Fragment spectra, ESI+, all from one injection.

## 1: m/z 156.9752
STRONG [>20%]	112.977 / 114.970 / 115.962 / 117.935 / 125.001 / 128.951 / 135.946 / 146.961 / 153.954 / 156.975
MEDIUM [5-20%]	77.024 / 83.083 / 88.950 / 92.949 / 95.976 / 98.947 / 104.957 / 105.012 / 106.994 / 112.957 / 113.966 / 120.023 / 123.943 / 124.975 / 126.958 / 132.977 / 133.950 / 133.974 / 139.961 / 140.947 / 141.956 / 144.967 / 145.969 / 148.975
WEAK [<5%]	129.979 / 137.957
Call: Likely inorganic or metal-containing ion. Eluted at 896 s.

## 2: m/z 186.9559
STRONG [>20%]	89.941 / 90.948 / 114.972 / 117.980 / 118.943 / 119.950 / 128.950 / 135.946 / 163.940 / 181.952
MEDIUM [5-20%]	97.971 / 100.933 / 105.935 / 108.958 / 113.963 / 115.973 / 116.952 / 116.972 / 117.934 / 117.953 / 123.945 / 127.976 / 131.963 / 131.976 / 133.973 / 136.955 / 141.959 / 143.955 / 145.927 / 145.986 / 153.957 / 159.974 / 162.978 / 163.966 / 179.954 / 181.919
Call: Likely inorganic or metal-containing ion. Eluted at 899 s.

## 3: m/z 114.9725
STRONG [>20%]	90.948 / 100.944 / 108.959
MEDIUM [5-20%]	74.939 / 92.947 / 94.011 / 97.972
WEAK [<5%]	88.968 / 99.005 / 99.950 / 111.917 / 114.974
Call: Likely inorganic or metal-containing ion. Eluted at 899 s.

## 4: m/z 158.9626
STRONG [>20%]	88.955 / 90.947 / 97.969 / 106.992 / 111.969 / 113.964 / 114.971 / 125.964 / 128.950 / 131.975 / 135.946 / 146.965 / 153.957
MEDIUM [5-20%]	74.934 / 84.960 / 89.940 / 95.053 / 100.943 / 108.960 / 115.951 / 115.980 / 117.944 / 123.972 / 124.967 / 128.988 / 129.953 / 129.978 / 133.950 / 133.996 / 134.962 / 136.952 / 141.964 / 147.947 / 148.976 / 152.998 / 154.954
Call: Likely inorganic or metal-containing ion. Eluted at 901 s.

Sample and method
Species: Citrus sinensis
MS platform: maXis 4G
Preparation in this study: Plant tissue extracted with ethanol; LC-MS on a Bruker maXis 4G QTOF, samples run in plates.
Health: Non-Survivor
Material: Roots
Hlb disease rating: 1
Genotype: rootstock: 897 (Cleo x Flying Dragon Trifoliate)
Strain: Ruby Red
Title: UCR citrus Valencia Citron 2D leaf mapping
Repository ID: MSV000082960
